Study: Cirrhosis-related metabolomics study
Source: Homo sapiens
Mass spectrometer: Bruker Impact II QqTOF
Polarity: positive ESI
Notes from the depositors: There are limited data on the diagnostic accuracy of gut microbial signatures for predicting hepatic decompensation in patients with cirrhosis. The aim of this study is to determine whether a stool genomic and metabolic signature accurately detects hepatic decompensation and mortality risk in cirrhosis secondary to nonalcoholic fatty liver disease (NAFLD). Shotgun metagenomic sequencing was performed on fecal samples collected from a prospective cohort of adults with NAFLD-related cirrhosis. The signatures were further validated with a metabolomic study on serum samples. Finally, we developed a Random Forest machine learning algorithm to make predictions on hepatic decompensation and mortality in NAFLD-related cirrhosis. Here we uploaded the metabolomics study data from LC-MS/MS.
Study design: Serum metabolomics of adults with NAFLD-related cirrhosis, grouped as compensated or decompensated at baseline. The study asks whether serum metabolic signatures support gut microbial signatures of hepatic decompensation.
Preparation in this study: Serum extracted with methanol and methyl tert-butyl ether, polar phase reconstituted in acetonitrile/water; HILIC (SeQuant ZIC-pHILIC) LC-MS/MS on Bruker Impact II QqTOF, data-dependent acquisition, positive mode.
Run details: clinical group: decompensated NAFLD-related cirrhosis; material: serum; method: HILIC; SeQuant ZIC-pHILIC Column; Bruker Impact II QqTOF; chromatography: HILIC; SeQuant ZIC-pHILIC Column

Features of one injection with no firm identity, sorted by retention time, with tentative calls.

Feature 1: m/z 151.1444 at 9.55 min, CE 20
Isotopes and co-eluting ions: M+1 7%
76.0755 (999, C3H10NO+ (C3H9NO lost))
-> Ion formula C6H19N2O2+; adduct and structure open.

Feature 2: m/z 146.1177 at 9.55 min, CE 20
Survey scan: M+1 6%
146.1178 (876, C7H16NO2+ precursor), 144.1021 (46), 118.0664 (59), 100.0758 (46, C5H10NO+ (C2H6O lost)), 91.0547 (47), 88.0478 (46), 87.0440 (999, C4H7O2+ (C3H9N lost)), 85.0279 (111), 76.0758 (64, C3H10NO+ (C4H6O lost)), 69.0332 (73, C4H5O+ (C3H11NO lost))
-> Tentatively Acetylcholine, CC(=O)OCC[N+](C)(C)C (C7H16NO2, [M]+).
Candidates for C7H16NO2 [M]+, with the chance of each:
0.67 Acetylcholine, CC(=O)OCC[N+](C)(C)C
0.08 Deoxycarnitine, C[N+](C)(C)CCCC(=O)O
0.05 2-formyloxypropyl(trimethyl)azanium, CC(C[N+](C)(C)C)OC=O
0.03 3-formyloxypropyl(trimethyl)azanium, C[N+](C)(C)CCCOC=O
0.17 other

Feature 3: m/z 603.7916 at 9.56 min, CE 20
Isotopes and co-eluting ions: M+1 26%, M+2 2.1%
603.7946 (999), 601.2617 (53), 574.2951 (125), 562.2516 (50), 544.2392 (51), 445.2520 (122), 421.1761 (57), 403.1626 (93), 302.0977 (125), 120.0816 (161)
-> Reads as multiply charged ion. This ion alone may not settle the call.

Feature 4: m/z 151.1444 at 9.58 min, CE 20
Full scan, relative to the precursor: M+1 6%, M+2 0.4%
77.0790 (34), 76.0756 (999, C3H10NO+ (C3H9NO lost))
-> Ion formula C6H19N2O2+; adduct and structure open.

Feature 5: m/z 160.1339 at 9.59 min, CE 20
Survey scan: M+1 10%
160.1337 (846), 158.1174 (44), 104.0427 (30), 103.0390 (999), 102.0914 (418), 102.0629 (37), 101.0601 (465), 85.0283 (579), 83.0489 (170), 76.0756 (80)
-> Precursor loses C3H9N to 101.0601. Small ions: 76.0756 C3H10NO+.

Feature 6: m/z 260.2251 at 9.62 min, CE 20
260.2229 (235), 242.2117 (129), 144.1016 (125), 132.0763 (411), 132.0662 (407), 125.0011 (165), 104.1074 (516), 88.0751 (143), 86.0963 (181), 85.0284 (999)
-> Small ions: 104.1074 C5H14NO+. Often a marker: 104.1074 (choline); isomers are possible.

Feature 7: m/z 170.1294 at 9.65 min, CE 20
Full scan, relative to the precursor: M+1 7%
124.0879 (524, C6H10N3+ (C2H6O lost)), 111.0919 (999, C6H11N2+ (C2H5NO lost)), 96.0679 (492), 95.0601 (290, C5H7N2+ (C3H9NO lost)), 70.0650 (681, C4H8N+), 68.0494 (358, C4H6N+)
-> C8H16N3O+; most likely C8H15N3O as [M+H]+. No structure assigned.

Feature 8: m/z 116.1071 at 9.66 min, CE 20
116.1078 (198, C6H14NO+ precursor), 114.0666 (999), 86.0718 (212), 72.0810 (573, C4H10N+ (C2H4O lost)), 70.0653 (306, C4H8N+ (C2H6O lost))
-> Ion formula C6H14NO+; adduct and structure open.

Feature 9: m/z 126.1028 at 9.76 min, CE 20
83.0603 (999, C4H7N2+ (C2H5N lost))
-> C6H12N3+; most likely C6H11N3 as [M+H]+. No structure assigned.

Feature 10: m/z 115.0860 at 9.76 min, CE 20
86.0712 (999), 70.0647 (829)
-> Ion formula C5H11N2O+; adduct and structure open. This scan alone may not settle the call. The spectrum may be mixed.

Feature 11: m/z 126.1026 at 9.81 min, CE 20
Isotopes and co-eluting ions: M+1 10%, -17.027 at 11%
126.1031 (82, C6H12N3+ precursor), 83.0604 (999, C4H7N2+ (C2H5N lost)), 66.0340 (31)
-> C6H12N3+; most likely C6H11N3 as [M+H]+. No structure assigned.

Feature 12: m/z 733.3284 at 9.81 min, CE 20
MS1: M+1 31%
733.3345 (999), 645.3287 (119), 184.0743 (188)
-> Reads as multiply charged ion. This ion alone may not settle the call.

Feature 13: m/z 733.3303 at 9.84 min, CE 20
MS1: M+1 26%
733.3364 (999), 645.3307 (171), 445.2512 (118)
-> Reads as multiply charged ion. This ion alone may not settle the call.

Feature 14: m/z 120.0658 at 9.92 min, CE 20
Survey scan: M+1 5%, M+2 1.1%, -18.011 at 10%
118.0865 (84), 102.0555 (208, C4H8NO2+ (H2O lost)), 84.0446 (110, C4H6NO+ (2 H2O lost)), 74.0601 (999, C3H8NO+ (CH2O2 lost))
-> Tentatively threonine, CC(O)C(N)C(=O)O (C4H9NO3, [M+H]+). Class: Carboxylic acids and derivatives.
Candidates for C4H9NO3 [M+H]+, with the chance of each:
0.64 threonine, CC(O)C(N)C(=O)O
0.36 other

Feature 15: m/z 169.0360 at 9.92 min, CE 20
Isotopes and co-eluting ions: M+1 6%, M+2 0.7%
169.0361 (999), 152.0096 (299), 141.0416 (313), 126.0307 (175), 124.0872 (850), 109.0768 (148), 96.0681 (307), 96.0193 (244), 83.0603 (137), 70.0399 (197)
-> Ion formula C5H5N4O3+; adduct and structure open.

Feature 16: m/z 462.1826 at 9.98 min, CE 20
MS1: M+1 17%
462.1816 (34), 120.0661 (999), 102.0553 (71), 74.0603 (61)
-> Small ions: 102.0553 C4H8NO2+, 74.0603 C3H8NO+. Tentative formulas, best first: C20H32NO9S+ (100% of fragment height).

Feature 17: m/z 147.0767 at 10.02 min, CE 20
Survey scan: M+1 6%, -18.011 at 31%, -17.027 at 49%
130.0502 (259, C5H8NO3+ (NH3 lost)), 84.0443 (999, C4H6NO+ (CH5NO2 lost))
-> C5H11N2O3+; most likely C5H10N2O3 as [M+H]+. No structure assigned.
Candidates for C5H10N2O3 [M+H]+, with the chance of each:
0.44 Glutamine, NC(=O)CCC(N)C(=O)O
0.56 other

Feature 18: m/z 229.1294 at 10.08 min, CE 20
170.0921 (111, C7H12N3O2+ (C2H5NO lost)), 166.0968 (82, C8H12N3O+ (CH5NO2 lost)), 142.0876 (94, C7H12NO2+ (C2H5N3O lost)), 132.0651 (107, C5H10NO3+ (C4H7N3 lost)), 124.0882 (119, C6H10N3+), 116.0715 (113, C5H10NO2+), 114.0673 (177, C4H8N3O+), 71.0688 (68), 70.0651 (999, C4H8N+)
-> Likely CC1NC(=NCCCC(N)C(=O)O)N=C1O (C9H16N4O3, [M+H]+). Class: Carboxylic acids and derivatives.
Candidates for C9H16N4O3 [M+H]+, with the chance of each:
0.85 CC1NC(=NCCCC(N)C(=O)O)N=C1O
0.15 other

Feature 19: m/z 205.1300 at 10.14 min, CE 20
129.0550 (759), 85.0287 (999, C4H5O2+), 84.0446 (292, C4H6NO+)
-> Ion formula probably C7H17N4O3+.

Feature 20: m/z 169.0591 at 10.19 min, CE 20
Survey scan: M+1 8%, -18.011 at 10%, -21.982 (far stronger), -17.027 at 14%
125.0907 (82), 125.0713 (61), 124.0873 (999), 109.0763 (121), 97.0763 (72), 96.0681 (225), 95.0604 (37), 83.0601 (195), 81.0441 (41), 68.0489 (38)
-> Ion formula C5H10N2NaO3+; adduct and structure open. This ion alone may not settle the call. Some main peaks are unassigned, so the spectrum may be mixed.

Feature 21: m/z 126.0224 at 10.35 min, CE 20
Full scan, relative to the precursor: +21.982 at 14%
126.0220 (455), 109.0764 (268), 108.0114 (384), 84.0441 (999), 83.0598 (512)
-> Ion formula probably C2H8NO3S+. Some main peaks are unassigned, so the spectrum may be mixed.

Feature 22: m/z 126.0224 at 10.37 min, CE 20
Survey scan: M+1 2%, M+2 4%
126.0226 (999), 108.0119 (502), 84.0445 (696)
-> Ion formula probably C2H8NO3S+.

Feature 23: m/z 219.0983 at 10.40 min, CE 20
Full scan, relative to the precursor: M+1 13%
156.0661 (239, C7H10NO3+ (CH5NO2 lost)), 145.0503 (923, C6H9O4+ (C2H6N2O lost)), 130.0504 (251, C5H8NO3+ (C3H7NO2 lost)), 99.0436 (249, C5H7O2+), 90.0553 (366, C3H8NO2+), 85.0285 (999, C4H5O2+), 84.0448 (684, C4H6NO+)
-> C8H15N2O5+; most likely C8H14N2O5 as [M+H]+. No structure assigned. Class: Carboxylic acids and derivatives.
Candidates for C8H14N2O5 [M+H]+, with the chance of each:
0.50 CC(NC(=O)CCC(N)C(=O)O)C(=O)O
0.06 N-lactoylglutamine, CC(O)C(=O)NC(CCC(N)=O)C(=O)O
0.44 other

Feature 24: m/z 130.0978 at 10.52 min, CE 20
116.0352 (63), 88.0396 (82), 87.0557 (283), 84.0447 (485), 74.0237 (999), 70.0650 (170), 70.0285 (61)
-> Small ions: 87.0557 C3H7N2O+, 70.0650 C4H8N+, 70.0285 C3H4NO+. Often a marker: 70.0650 (proline immonium); isomers are possible. The spectrum may be mixed.

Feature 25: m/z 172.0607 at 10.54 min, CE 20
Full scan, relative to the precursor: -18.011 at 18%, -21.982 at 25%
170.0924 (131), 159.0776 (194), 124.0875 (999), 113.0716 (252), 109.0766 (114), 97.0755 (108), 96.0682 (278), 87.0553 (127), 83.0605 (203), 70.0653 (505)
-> Ion formula C7H10NO4+; adduct and structure open. This ion alone may not settle the call. Some main peaks are unassigned, so the spectrum may be mixed.

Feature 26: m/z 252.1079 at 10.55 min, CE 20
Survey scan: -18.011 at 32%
234.0971 (999, C9H16NO6+ (H2O lost)), 102.0551 (396, C4H8NO2+)
-> Ion formula probably C9H18NO7+. This scan alone may not settle the call.
Candidates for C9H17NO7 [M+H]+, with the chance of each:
0.24 N-(1-deoxy-fructopyranos-1-yl)-alanine betaine, CC(NCC1(O)OCC(O)C(O)C1O)C(=O)O
0.13 N-(1-Deoxy-1-fructosyl)alanine, CC(NCC1(O)OC(CO)C(O)C1O)C(=O)O
0.63 other

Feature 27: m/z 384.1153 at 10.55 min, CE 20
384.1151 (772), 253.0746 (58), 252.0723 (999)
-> Tentatively S-N6-succinyladenosine, O=C(O)CC(Nc1ncnc2c1ncn2C1OC(CO)C(O)C1O)C(=O)O or a related isomer (C14H17N5O8, [M+H]+). This scan alone may not settle the call.
Candidates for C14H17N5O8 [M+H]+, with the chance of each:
0.14 S-N6-succinyladenosine, O=C(O)CC(Nc1ncnc2c1ncn2C1OC(CO)C(O)C1O)C(=O)O
0.86 other

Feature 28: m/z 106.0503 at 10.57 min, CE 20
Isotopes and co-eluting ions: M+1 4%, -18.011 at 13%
88.0392 (999, C3H6NO2+ (H2O lost)), 70.0285 (607, C3H4NO+ (2 H2O lost))
-> Likely SERINE, NC(CO)C(=O)O (C3H7NO3, [M+H]+).
Candidates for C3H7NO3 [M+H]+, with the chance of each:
0.75 SERINE, NC(CO)C(=O)O
0.25 other

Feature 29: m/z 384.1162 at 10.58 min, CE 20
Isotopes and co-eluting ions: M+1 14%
384.1153 (921, C14H18N5O8+ precursor), 253.0740 (119), 252.0723 (999), 147.0775 (65, C5H11N2O3+), 145.0507 (45)
-> Likely S-N6-succinyladenosine, O=C(O)CC(Nc1ncnc2c1ncn2C1OC(CO)C(O)C1O)C(=O)O or a close isomer (C14H17N5O8, [M+H]+).
Candidates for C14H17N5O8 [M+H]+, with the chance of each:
0.22 S-N6-succinyladenosine, O=C(O)CC(Nc1ncnc2c1ncn2C1OC(CO)C(O)C1O)C(=O)O
0.78 other

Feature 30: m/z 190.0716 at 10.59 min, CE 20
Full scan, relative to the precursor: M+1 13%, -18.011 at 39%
130.0507 (999, C5H8NO3+ (C2H4O2 lost)), 102.0549 (283, C4H8NO2+ (C3H4O3 lost)), 84.0446 (981, C4H6NO+)
-> C7H12NO5+; most likely C7H11NO5 as [M+H]+. No structure assigned. Class: Carboxylic acids and derivatives.
Candidates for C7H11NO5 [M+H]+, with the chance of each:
0.48 N-acetyl-dl-glutamic acid, CC(=O)NC(CCC(=O)O)C(=O)O
0.52 other

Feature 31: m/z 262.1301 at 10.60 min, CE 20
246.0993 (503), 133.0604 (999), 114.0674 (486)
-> Ion formula C11H20NO6+; adduct and structure open. This ion alone may not settle the call. Some main peaks are unassigned, so the spectrum may be mixed.

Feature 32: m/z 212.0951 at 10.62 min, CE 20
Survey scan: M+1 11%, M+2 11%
212.0948 (999, C7H18NO4S+ precursor), 168.0692 (118, C5H14NO3S+ (C2H4O lost)), 133.0501 (278, C5H9O4+ (C2H9NS lost)), 123.0114 (263, C3H7O3S+ (C4H11NO lost)), 106.0502 (731, C3H8NO3+), 97.0279 (115, C5H5O2+), 90.0915 (183, C4H12NO+), 88.0390 (146, C3H6NO2+), 85.0289 (103, C4H5O2+), 72.0806 (195, C4H10N+)
-> Tentatively C[N+](C)(CCO)CCCS(=O)(=O)[O-] (C7H17NO4S, [M+H]+).
Candidates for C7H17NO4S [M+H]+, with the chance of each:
0.61 C[N+](C)(CCO)CCCS(=O)(=O)[O-]
0.39 other

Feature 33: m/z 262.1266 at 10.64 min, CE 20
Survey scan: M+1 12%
262.1283 (562, C11H20NO6+ precursor), 203.0527 (999), 134.0452 (920, C4H8NO4+), 102.0550 (517, C4H8NO2+), 101.0089 (553), 84.0445 (667, C4H6NO+)
-> Ion formula probably C11H20NO6+. Class: Carboxylic acids and derivatives. This scan alone may not settle the call.

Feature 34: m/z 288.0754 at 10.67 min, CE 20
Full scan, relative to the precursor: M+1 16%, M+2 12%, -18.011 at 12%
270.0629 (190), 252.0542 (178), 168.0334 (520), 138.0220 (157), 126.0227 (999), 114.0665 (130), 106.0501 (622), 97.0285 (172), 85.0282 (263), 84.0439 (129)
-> Precursor loses H2O to 270.0629, 2 H2O to 252.0542, C6H10O5 to 126.0227. Tentative formulas, best first: C8H20NO6P2+ (100% of fragment height); C8H18NO8S+ (100% of fragment height). Top candidate: [M+H]+ of C8H19NO6P2. Assuming C8H20NO6P2+: main product ions: 270.0629 C8H18NO5P2+, 252.0542 C8H16NO4P2+, 106.0501 C3H8NO3+, 97.0285 C5H5O2+, 85.0282 C4H5O2+, 84.0439 C4H6NO+.
